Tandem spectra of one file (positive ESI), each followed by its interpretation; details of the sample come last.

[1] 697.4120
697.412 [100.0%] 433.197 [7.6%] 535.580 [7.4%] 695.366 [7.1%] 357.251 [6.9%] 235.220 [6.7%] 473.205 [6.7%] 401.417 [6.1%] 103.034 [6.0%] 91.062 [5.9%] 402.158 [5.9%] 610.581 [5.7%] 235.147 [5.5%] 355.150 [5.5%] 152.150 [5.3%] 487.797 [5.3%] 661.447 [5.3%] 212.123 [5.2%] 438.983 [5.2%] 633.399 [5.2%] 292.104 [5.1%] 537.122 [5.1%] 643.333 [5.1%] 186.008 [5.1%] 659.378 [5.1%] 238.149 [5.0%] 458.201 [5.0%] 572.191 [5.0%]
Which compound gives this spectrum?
Ion formula C35H62NaO12+; adduct and structure open. Another ion of the same compound would help confirm this. Observed at 10.0 min.

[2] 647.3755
471.344 [100.0%](C28H48NaO4+) 472.345 [55.7%] 647.374 [34.0%](C34H56NaO10+ precursor) 548.217 [12.9%] 199.018 [11.9%] 408.260 [11.7%] 321.276 [11.0%](C19H38NaO2+) 431.348 [10.8%](C26H48NaO3+) 344.108 [9.8%] 394.221 [9.8%] 533.246 [9.5%] 473.352 [9.4%] 630.426 [9.3%] 162.098 [9.0%] 427.194 [9.0%] 471.448 [9.0%] 160.953 [8.7%] 629.425 [8.7%] 184.069 [8.6%] 357.033 [8.6%] 198.119 [8.5%] 297.252 [8.4%] 387.157 [8.4%] 312.959 [8.2%] 339.251 [8.2%] 241.029 [8.1%] 293.138 [8.1%](C16H21O5+) 433.127 [8.1%]
Identity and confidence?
Best ion formula, uncertain: C34H56NaO10+. Confidence 0.82. Observed at 8.7 min.

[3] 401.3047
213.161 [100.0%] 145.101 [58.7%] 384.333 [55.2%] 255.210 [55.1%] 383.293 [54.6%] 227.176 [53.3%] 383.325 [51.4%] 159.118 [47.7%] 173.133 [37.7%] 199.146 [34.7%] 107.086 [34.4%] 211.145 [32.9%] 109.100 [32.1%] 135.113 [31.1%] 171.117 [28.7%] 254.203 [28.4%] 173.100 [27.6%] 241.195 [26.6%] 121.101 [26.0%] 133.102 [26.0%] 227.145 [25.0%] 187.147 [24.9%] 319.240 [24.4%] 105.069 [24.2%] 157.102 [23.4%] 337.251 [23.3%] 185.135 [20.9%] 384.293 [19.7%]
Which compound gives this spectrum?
Ion formula C26H41O3+; adduct and structure open. A better scan would help confirm this. Observed at 8.7 min.

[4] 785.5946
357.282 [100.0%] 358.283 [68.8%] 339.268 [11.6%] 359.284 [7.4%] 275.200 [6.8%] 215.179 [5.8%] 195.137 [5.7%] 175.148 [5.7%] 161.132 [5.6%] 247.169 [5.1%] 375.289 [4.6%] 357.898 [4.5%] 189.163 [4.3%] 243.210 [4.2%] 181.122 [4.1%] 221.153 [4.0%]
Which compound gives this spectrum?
Ion formula C48H81O8+; adduct and structure open. Observed at 8.2 min.

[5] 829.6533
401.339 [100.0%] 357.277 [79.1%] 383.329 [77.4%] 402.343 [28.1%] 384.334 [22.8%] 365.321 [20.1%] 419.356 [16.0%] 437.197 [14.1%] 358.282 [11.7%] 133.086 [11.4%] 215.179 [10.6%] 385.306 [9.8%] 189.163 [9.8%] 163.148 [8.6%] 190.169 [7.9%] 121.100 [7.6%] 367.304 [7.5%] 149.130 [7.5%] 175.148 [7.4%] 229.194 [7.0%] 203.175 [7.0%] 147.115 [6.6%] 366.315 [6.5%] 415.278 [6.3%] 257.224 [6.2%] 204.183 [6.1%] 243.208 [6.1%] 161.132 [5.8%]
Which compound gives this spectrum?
By mass alone: 163.148 C12H19+, 161.132 C12H17+, 133.086 C6H13O3+. Formula: undetermined. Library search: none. Observed at 8.3 min.

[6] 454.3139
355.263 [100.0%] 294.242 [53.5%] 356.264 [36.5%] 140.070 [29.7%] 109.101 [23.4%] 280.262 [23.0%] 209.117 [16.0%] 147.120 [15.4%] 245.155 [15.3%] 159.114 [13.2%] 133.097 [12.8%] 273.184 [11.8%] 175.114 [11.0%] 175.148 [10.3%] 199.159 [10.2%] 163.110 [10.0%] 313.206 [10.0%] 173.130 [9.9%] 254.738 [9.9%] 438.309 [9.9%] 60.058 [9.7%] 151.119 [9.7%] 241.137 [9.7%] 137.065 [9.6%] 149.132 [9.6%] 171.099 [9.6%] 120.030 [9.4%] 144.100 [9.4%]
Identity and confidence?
By mass alone: 149.132 C11H17+, 133.097 C5H13N2O2+, 109.101 C8H13+. Formula: undetermined. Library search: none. Observed at 8.1 min.

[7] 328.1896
131.049 [100.0%](C9H7O+) 103.054 [20.4%](C8H7+) 133.055 [15.0%] 161.059 [12.5%](C10H9O2+) 132.048 [12.2%] 233.068 [11.9%] 131.109 [11.3%] 213.091 [10.9%](C14H13O2+) 107.084 [10.2%] 214.871 [9.6%] 61.980 [9.1%] 282.887 [9.0%] 105.069 [8.8%](C8H9+) 167.131 [8.8%] 104.054 [8.7%] 197.015 [8.7%] 212.029 [8.7%] 155.042 [8.5%] 197.124 [8.5%] 166.942 [8.3%] 162.062 [7.9%] 152.945 [7.7%] 51.947 [7.6%] 164.075 [7.6%] 218.047 [7.6%] 173.134 [7.4%] 155.082 [7.3%] 207.056 [7.3%]
Which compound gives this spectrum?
Best ion formula, uncertain: C20H26NO3+. Confidence 0.84. Observed at 8.9 min.

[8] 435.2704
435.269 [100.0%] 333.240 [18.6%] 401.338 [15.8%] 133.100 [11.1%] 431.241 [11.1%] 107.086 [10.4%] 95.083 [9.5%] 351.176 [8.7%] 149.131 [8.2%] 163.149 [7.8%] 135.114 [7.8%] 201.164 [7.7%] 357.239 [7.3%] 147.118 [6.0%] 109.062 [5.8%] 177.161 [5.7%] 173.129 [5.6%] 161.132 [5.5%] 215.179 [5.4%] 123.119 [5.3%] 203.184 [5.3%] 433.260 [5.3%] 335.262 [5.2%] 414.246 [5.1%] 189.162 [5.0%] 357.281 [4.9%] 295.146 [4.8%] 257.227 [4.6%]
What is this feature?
By mass alone: 163.149 C12H19+, 161.132 C12H17+, 133.100 C10H13+. Formula: undetermined. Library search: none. Observed at 8.3 min.

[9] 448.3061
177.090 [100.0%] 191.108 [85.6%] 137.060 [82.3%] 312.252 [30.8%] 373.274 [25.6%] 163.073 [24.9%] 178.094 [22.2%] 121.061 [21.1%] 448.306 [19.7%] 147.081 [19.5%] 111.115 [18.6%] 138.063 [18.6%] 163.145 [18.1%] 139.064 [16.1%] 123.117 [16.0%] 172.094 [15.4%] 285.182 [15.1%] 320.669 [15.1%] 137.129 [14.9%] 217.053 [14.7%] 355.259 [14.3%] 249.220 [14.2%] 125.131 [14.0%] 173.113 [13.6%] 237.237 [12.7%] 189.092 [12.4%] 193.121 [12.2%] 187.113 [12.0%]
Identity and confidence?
Best ion formula, uncertain: C26H42NO5+. Observed at 9.4 min.

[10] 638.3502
151.075 [100.0%](C9H11O2+) 387.285 [16.8%] 191.106 [16.6%](C12H15O2+) 462.321 [15.9%](C27H44NO5+) 217.082 [13.8%] 444.311 [12.2%](C27H42NO4+) 247.096 [11.3%](C14H15O4+) 192.108 [10.7%] 205.121 [10.3%](C13H17O2+) 312.252 [10.1%](C18H34NO3+) 324.253 [9.7%](C19H34NO3+) 175.075 [8.9%](C11H11O2+) 313.251 [8.3%](C22H33O+) 175.147 [7.4%] 189.124 [7.0%] 152.076 [6.9%] 463.320 [6.9%](C31H43O3+) 306.276 [6.4%] 291.087 [6.3%](C15H15O6+) 137.135 [6.3%] 445.311 [6.1%](C31H41O2+) 177.090 [5.9%](C11H13O2+) 161.134 [5.9%] 176.115 [5.9%] 177.161 [5.5%] 327.104 [5.4%] 175.111 [5.1%](C12H15O+) 337.231 [4.8%]
What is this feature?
Likely formula C33H51NO11 ([M+H]+, ion C33H52NO11+). Confidence 0.74. Observed at 8.1 min.

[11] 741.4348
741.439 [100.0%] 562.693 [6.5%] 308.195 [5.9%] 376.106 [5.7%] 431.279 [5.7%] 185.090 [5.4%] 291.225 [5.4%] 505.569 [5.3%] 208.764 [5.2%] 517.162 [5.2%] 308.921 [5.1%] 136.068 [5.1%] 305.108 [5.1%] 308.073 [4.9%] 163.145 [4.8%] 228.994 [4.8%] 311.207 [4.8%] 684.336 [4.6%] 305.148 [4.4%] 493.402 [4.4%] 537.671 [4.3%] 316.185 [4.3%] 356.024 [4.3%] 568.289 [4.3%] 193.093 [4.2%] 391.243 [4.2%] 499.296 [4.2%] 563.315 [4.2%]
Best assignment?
Best ion formula, uncertain: C37H66NaO13+. Another ion of the same compound would help confirm this. Observed at 10.0 min.

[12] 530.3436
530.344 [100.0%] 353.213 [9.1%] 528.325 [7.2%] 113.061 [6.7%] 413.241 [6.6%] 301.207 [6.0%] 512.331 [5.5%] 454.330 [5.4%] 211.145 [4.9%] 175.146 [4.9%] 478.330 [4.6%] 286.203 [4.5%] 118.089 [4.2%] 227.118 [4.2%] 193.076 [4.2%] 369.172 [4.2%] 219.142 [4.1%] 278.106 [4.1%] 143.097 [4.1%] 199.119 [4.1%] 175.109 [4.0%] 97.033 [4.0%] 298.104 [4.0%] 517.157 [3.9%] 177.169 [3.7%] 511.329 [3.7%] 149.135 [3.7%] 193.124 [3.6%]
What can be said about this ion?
Best ion formula, uncertain: C29H49NNaO6+. A better scan would help confirm this. Observed at 7.5 min.

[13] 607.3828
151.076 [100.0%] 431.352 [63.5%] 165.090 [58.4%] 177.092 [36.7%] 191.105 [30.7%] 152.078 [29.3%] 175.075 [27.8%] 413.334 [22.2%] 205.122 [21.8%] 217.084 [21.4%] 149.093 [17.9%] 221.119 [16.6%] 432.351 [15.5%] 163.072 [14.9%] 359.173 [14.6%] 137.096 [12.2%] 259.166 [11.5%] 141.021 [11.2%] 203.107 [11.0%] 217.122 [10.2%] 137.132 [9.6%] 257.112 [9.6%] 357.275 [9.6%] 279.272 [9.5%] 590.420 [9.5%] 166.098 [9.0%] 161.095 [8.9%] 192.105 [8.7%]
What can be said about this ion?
Neutral losses: C6H8O6 to 431.352. By mass alone: 151.076 C9H11O2+, 137.132 C10H17+. Formula: undetermined. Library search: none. Observed at 8.7 min.

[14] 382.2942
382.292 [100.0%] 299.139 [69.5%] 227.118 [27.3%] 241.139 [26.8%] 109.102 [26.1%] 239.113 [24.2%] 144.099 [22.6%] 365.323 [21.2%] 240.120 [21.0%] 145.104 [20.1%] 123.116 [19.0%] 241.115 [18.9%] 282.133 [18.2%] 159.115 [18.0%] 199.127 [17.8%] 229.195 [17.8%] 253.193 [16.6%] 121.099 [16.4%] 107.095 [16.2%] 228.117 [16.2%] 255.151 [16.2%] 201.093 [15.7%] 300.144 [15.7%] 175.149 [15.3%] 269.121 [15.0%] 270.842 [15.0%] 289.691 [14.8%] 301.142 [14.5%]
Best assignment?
Best ion formula, uncertain: C22H40NO4+. A better scan would help confirm this. Much of the strong signal is not assigned to this ion. Observed at 7.7 min.

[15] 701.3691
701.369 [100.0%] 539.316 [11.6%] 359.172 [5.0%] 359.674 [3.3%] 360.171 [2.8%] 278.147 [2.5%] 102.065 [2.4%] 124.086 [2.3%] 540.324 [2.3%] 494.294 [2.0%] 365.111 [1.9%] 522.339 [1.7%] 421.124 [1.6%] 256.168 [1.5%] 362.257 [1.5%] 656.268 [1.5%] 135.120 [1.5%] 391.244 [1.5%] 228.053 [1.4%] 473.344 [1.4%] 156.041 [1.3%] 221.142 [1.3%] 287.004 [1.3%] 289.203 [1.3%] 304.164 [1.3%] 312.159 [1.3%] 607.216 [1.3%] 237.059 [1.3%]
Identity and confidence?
Neutral losses: C6H10O5 to 539.316. By mass alone: 124.086 C6H10N3+. Formula: undetermined. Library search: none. Observed at 8.5 min.

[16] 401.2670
355.263 [100.0%](C24H35O2+) 145.099 [40.9%] 356.262 [32.3%] 159.117 [28.9%](C12H15+) 211.148 [28.9%](C16H19+) 147.116 [28.7%](C11H15+) 119.086 [23.8%](C9H11+) 247.167 [21.3%] 173.132 [20.2%](C13H17+) 131.085 [19.0%](C10H11+) 227.143 [18.5%](C16H19O+) 187.148 [18.3%](C14H19+) 229.158 [18.0%](C16H21O+) 261.185 [17.9%](C17H25O2+) 105.070 [17.8%](C8H9+) 109.101 [17.4%](C8H13+) 319.240 [17.3%](C24H31+) 121.100 [16.8%](C9H13+) 213.162 [16.8%] 107.085 [15.6%](C8H11+) 227.180 [15.4%](C17H23+) 171.117 [15.2%](C13H15+) 241.195 [14.7%](C18H25+) 169.099 [13.6%] 135.115 [13.4%] 240.190 [13.4%] 245.155 [13.1%] 199.151 [12.6%]
Best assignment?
Likely formula C25H40O6 ([M+H-2H2O]+, ion C25H37O4+). Class: Steroids and steroid derivatives. Confidence 0.79. Observed at 8.1 min.
Ranked candidates for C25H40O6 [M+H-2H2O]+: CC(CCC(=O)O)C1CCC2C3C(O)CC4CC(OC=O)CCC4(C)C3CC(O)C12C (in silico): 0.13 | other: 0.87

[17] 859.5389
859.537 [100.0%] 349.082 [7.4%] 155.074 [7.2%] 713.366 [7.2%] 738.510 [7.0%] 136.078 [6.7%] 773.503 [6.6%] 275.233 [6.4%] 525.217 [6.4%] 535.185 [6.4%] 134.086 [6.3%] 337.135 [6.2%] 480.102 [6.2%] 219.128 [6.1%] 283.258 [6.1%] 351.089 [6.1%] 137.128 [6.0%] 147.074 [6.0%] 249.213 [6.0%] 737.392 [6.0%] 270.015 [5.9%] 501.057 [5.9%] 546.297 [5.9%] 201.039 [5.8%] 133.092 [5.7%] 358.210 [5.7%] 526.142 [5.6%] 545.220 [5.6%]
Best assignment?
Best ion formula, uncertain: C43H80NaO15+. Another ion of the same compound would help confirm this. Observed at 9.9 min.

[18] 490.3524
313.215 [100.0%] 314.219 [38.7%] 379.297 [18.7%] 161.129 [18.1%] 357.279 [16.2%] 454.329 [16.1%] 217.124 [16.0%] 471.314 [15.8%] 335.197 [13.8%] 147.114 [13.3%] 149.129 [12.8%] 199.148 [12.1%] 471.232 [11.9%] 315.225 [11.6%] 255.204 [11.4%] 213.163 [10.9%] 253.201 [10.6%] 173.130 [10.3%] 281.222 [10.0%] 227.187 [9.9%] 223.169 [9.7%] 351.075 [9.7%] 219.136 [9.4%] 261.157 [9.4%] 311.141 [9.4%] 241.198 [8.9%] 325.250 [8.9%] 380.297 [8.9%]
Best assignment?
Best ion formula, uncertain: C29H48NO5+. Observed at 7.5 min.

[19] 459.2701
413.264 [100.0%](C24H38NaO4+) 459.271 [60.6%](C25H40NaO6+ precursor) 414.266 [31.8%] 431.276 [18.4%](C24H40NaO5+) 413.320 [16.9%] 199.147 [14.0%](C15H19+) 284.148 [13.1%] 145.101 [12.7%](C11H13+) 264.791 [12.0%] 141.130 [11.1%] 107.091 [10.9%] 186.151 [10.9%] 159.028 [10.6%](C6H7O5+) 308.250 [10.6%](C23H32+•) 116.016 [10.5%] 209.129 [10.5%] 350.189 [10.5%] 349.186 [10.4%] 401.217 [10.2%] 165.092 [9.9%] 191.180 [9.9%] 249.264 [9.9%] 290.279 [9.9%] 262.828 [9.8%] 352.656 [9.8%] 441.306 [9.8%] 283.234 [9.6%] 425.827 [9.6%]
Which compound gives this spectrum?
Best ion formula, uncertain: C25H40NaO6+. Confidence 0.55. Observed at 8.1 min.

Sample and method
Organisms in the study include: Homo sapiens, Rattus norvegicus
MS platform: maXis
Preparation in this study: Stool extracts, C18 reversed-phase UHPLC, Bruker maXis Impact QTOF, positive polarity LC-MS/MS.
Sample: method: C18 RP-UHPLC, positive mode, Bruker maXis Impact; material: stool
Dataset: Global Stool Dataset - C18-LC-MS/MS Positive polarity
Keywords: Stool
Accession: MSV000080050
